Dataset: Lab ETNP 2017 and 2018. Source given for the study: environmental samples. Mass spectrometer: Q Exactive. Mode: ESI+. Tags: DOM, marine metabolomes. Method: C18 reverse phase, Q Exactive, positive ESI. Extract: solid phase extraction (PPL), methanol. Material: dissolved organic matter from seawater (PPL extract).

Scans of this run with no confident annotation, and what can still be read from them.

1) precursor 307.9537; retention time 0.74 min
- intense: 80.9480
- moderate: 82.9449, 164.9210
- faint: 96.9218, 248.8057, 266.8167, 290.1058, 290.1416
Likely inorganic or metal-containing ion. Estimated probability 0.65.

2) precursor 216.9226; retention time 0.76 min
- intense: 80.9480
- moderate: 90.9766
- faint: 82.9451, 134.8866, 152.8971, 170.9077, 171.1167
Probably not a sample metabolite as such: salt cluster ion, C2O2ClF3Na3+. Estimated probability 0.97.

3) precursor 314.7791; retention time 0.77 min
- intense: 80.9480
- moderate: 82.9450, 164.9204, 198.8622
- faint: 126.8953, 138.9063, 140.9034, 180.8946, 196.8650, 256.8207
Likely inorganic or metal-containing ion. Estimated probability 0.80.

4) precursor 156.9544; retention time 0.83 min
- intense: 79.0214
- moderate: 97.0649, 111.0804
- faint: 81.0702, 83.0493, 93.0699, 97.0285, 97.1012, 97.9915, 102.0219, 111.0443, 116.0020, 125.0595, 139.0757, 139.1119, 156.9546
Not annotated.

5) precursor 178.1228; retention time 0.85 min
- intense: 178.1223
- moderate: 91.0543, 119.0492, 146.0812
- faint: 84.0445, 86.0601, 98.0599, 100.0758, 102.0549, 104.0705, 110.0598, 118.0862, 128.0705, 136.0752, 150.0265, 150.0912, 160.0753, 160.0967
Likely formula C11H15NO ([M+H]+, ion C11H16NO+). Estimated probability 0.81.
Fragment ions: m/z 84.0445 C4H6NO+ (loss of C7H10) | m/z 86.0601 C4H8NO+ (loss of C7H8) | m/z 91.0543 C7H7+ (loss of C4H9NO) | m/z 98.0599 C5H8NO+ (loss of C6H8) | m/z 100.0758 C5H10NO+ (loss of C6H6) | m/z 110.0598 C6H8NO+ (loss of C5H8) | m/z 119.0492 C8H7O+ (loss of C3H9N) | m/z 136.0752 C8H10NO+ (loss of C3H6) | m/z 150.0912 C9H12NO+ (loss of C2H4) | m/z 178.1223 precursor

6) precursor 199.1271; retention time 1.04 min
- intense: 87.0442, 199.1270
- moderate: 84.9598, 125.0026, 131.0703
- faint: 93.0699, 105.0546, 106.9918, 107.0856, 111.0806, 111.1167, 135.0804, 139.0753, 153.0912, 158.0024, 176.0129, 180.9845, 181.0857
Low-mass fragments fit 111.1167 C8H15+, 107.0856 C8H11+, 93.0699 C7H9+.

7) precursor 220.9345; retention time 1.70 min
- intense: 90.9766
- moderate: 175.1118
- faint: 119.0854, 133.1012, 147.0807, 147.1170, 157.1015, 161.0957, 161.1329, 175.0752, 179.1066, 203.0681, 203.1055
No confident match or formula.

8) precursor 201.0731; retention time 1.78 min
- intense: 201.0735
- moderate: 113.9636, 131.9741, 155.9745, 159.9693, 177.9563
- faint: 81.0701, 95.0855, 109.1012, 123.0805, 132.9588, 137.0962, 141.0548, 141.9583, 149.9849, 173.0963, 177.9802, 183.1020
Ion formula probably C7H14NaO5+. This ion alone may not settle the call.

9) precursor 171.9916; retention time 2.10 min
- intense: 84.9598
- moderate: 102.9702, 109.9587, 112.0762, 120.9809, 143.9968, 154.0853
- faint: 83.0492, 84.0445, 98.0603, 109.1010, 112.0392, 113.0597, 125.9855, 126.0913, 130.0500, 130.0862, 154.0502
Likely inorganic or metal-containing ion. This scan alone may not settle the call. Estimated probability 0.78.

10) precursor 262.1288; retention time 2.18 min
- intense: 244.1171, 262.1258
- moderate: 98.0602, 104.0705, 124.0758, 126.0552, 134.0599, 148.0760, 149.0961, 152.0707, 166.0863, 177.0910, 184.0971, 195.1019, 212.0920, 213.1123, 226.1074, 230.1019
Ranked ion formulas (unconfirmed): C11H20NO6+ (score 0.92, explains 88%). Top candidate: [M+H]+ of C11H19NO6. Assuming C11H20NO6+: peaks explained: 244.1171 C11H18NO5+, 230.1019 C10H16NO5+, 226.1074 C11H16NO4+, 212.0920 C10H14NO4+, 184.0971 C9H14NO3+, 166.0863 C9H12NO2+, 152.0707 C8H10NO2+, 149.0961 C10H13O+, 148.0760 C9H10NO+, 134.0599 C8H8NO+, 126.0552 C6H8NO2+, 124.0758 C7H10NO+, 104.0705 C4H10NO2+, 98.0602 C5H8NO+. Mass differences fit CH4O to 230.1019, 2 H2O to 226.1074.

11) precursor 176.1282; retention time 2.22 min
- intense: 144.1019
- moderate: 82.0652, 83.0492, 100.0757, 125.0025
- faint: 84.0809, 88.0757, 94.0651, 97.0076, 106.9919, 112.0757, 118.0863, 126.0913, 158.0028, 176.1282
Likely formula C8H17NO3 ([M+H]+, ion C8H18NO3+). Estimated probability 0.73.
Fragment ions: m/z 82.0652 C5H8N+ (loss of C3H10O3) | m/z 83.0492 C5H7O+ (loss of C3H11NO2) | m/z 84.0809 C5H10N+ (loss of C3H8O3) | m/z 88.0757 C4H10NO+ (loss of C4H8O2) | m/z 94.0651 C6H8N+ (loss of C2H10O3) | m/z 100.0757 C5H10NO+ (loss of C3H8O2) | m/z 118.0863 C5H12NO2+ (loss of C3H6O) | m/z 126.0913 C7H12NO+ (loss of CH6O2) | m/z 144.1019 C7H14NO2+ (loss of CH4O) | m/z 176.1282 precursor

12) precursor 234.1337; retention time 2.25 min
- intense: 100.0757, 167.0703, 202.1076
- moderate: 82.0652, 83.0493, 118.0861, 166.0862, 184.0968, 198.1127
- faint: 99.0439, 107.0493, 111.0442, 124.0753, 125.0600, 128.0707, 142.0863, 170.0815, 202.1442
Likely formula C10H19NO5 ([M+H]+, ion C10H20NO5+). This scan alone may not settle the call. Estimated probability 0.78.
Fragment ions: m/z 82.0652 C5H8N+ (loss of C5H12O5) | m/z 83.0493 C5H7O+ (loss of C5H13NO4) | m/z 99.0439 C5H7O2+ (loss of C5H13NO3) | m/z 100.0757 C5H10NO+ (loss of C5H10O4) | m/z 107.0493 C7H7O+ (loss of C3H13NO4) | m/z 111.0442 C6H7O2+ (loss of C4H13NO3) | m/z 118.0861 C5H12NO2+ (loss of C5H8O3) | m/z 124.0753 C7H10NO+ (loss of C3H10O4) | m/z 125.0600 C7H9O2+ (loss of C3H11NO3) | m/z 128.0707 C6H10NO2+ (loss of C4H10O3) | m/z 142.0863 C7H12NO2+ (loss of C3H8O3) | m/z 166.0862 C9H12NO2+ (loss of CH8O3) | m/z 167.0703 C9H11O3+ (loss of CH9NO2) | m/z 170.0815 C8H12NO3+ (loss of C2H8O2) | m/z 184.0968 C9H14NO3+ (loss of CH6O2) | m/z 198.1127 C10H16NO3+ (loss of 2 H2O) | m/z 202.1076 C9H16NO4+ (loss of CH4O)

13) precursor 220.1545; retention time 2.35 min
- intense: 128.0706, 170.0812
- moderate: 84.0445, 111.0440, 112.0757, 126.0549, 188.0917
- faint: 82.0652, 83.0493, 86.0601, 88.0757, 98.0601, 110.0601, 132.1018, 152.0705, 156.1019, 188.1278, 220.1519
Likely formula C10H21NO4 ([M+H]+, ion C10H22NO4+). Much of the strong signal is not assigned to this ion.

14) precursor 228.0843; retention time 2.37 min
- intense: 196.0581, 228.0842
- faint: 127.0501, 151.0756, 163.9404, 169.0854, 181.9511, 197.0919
Ion formula probably C8H15NNaO5+. Estimated probability 0.59.
Fragment ions: m/z 196.0581 C7H11NNaO4+ (loss of CH4O) | m/z 228.0842 precursor

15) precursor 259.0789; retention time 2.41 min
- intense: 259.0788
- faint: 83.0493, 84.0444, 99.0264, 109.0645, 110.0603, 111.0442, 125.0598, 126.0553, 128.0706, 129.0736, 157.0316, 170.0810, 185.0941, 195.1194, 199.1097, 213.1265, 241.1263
Low-mass fragments fit 128.0706 C6H10NO2+, 126.0553 C6H8NO2+, 110.0603 C6H8NO+, 109.0645 C7H9O+, 84.0444 C4H6NO+, 83.0493 C5H7O+.

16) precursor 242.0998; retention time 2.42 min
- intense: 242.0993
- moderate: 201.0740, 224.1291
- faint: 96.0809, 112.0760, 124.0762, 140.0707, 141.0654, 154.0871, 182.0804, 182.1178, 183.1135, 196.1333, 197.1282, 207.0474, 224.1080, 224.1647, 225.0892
Ion formula C9H17NNaO5+; adduct and structure open. This ion alone may not settle the call.

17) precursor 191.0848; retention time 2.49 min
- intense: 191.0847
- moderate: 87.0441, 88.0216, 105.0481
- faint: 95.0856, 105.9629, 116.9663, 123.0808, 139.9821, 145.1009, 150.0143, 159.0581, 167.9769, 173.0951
Likely formula C7H14N2O2S ([M+H]+, ion C7H15N2O2S+). Class: Carboxylic acids and derivatives. Estimated probability 0.86.
Fragment ions: m/z 87.0441 C4H7O2+ (loss of C3H8N2S) | m/z 88.0216 C3H6NS+ (loss of C4H9NO2) | m/z 95.0856 C7H11+ (loss of H4N2O2S) | m/z 105.0481 C3H9N2S+ (loss of C4H6O2) | m/z 159.0581 C6H11N2OS+ (loss of CH4O) | m/z 191.0847 precursor

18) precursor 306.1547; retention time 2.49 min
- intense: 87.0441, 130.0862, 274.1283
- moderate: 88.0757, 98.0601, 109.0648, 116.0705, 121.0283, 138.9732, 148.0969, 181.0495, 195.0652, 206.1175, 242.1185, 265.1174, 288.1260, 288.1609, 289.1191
Ion formula probably C13H24NO7+. Estimated probability 0.52.
Fragment ions: m/z 87.0441 C4H7O2+ | m/z 88.0757 C4H10NO+ | m/z 98.0601 C5H8NO+ | m/z 109.0648 C7H9O+ (loss of C6H15NO6) | m/z 116.0705 C5H10NO2+ (loss of C8H14O5) | m/z 121.0283 C7H5O2+ (loss of C6H19NO5) | m/z 130.0862 C6H12NO2+ (loss of C7H12O5) | m/z 148.0969 C6H14NO3+ (loss of C7H10O4) | m/z 195.0652 C10H11O4+ (loss of C3H13NO3) | m/z 206.1175 C12H16NO2+ (loss of CH8O5) | m/z 274.1283 C12H20NO6+ (loss of CH4O)

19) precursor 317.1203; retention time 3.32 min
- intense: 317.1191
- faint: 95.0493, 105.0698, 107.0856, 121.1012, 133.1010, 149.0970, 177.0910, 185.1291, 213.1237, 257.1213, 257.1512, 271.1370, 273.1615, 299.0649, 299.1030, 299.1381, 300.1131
Ion formula probably C12H22NaO8+. This ion alone may not settle the call.

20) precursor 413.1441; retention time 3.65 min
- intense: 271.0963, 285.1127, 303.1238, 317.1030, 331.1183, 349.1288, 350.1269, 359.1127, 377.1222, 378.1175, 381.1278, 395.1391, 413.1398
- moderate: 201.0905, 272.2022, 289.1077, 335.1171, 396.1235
Likely formula C19H24O10 ([M+H]+, ion C19H25O10+). Estimated probability 0.95.
Fragment ions: m/z 201.0905 C13H13O2+ | m/z 271.0963 C16H15O4+ (loss of C3H10O6) | m/z 285.1127 C17H17O4+ (loss of C2H8O6) | m/z 289.1077 C16H17O5+ (loss of C3H8O5) | m/z 331.1183 C18H19O6+ (loss of CH6O4) | m/z 349.1288 C18H21O7+ (loss of CH2O2 + H2O) | m/z 359.1127 C19H19O7+ (loss of 3 H2O) | m/z 377.1222 C19H21O8+ (loss of 2 H2O) | m/z 413.1398 precursor

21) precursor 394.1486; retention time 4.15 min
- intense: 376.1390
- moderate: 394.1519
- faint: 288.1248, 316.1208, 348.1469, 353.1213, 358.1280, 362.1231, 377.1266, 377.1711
Ion formula probably C19H24NO8+. Estimated probability 0.65.
Fragment ions: m/z 358.1280 C19H20NO6+ (loss of 2 H2O) | m/z 362.1231 C18H20NO7+ (loss of CH4O) | m/z 376.1390 C19H22NO7+ (loss of H2O) | m/z 394.1519 precursor

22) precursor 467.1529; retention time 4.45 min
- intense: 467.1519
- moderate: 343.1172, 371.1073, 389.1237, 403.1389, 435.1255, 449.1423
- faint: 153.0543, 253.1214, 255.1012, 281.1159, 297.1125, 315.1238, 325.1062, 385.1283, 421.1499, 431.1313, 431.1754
Mass differences fit H2O to 449.1423, HCl to 431.1754, 2 H2O to 431.1313. Low-mass fragments fit 153.0543 C8H9O3+.

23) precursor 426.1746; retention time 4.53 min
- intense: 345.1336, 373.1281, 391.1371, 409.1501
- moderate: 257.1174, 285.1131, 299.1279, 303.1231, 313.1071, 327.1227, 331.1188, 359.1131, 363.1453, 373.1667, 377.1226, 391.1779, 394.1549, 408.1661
Ion formula C20H28NO9+; adduct and structure open. Estimated probability 0.99.
Fragment ions: m/z 257.1174 C16H17O3+ (loss of C4H11NO6) | m/z 285.1131 C17H17O4+ (loss of C3H11NO5) | m/z 299.1279 C18H19O4+ (loss of C2H9NO5) | m/z 303.1231 C17H19O5+ (loss of C3H9NO4) | m/z 313.1071 C18H17O5+ (loss of C2H11NO4) | m/z 327.1227 C19H19O5+ (loss of CH9NO4) | m/z 345.1336 C19H21O6+ (loss of CH7NO3) | m/z 359.1131 C19H19O7+ (loss of CH9NO2) | m/z 373.1281 C20H21O7+ (loss of 2 H2O + NH3) | m/z 377.1226 C19H21O8+ (loss of CH7NO) | m/z 408.1661 C20H26NO8+ (loss of H2O) | m/z 409.1501 C20H25O9+ (loss of NH3)

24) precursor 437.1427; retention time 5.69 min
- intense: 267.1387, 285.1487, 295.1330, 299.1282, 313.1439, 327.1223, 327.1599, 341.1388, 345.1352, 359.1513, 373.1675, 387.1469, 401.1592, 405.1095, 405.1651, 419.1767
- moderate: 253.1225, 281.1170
Ion formula probably C21H25O10+. May be an in-source fragment. Estimated probability 0.83.
Fragment ions: m/z 253.1225 C17H17O2+ (loss of C4H8O8) | m/z 267.1387 C18H19O2+ (loss of C3H6O8) | m/z 281.1170 C18H17O3+ (loss of C3H8O7) | m/z 285.1487 C18H21O3+ (loss of C3H4O7) | m/z 295.1330 C19H19O3+ (loss of C2H6O7) | m/z 299.1282 C18H19O4+ (loss of C3H6O6) | m/z 313.1439 C19H21O4+ (loss of C2H4O6) | m/z 327.1223 C19H19O5+ (loss of C2H6O5) | m/z 341.1388 C20H21O5+ (loss of CH4O5)

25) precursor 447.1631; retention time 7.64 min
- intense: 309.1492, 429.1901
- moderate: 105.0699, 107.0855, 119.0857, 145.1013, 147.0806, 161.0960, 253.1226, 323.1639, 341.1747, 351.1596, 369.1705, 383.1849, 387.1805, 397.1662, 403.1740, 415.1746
Ion formula probably C21H28NaO9+. This ion alone may not settle the call. Estimated probability 0.53.
Fragment ions: m/z 105.0699 C8H9+ | m/z 107.0855 C8H11+ | m/z 119.0857 C9H11+ | m/z 145.1013 C11H13+ | m/z 147.0806 C10H11O+ | m/z 161.0960 C11H13O+ | m/z 253.1226 C17H17O2+ (loss of C4H11NaO7) | m/z 309.1492 C20H21O3+ (loss of CH7NaO6) | m/z 403.1740 C20H28NaO7+ (loss of CO2)
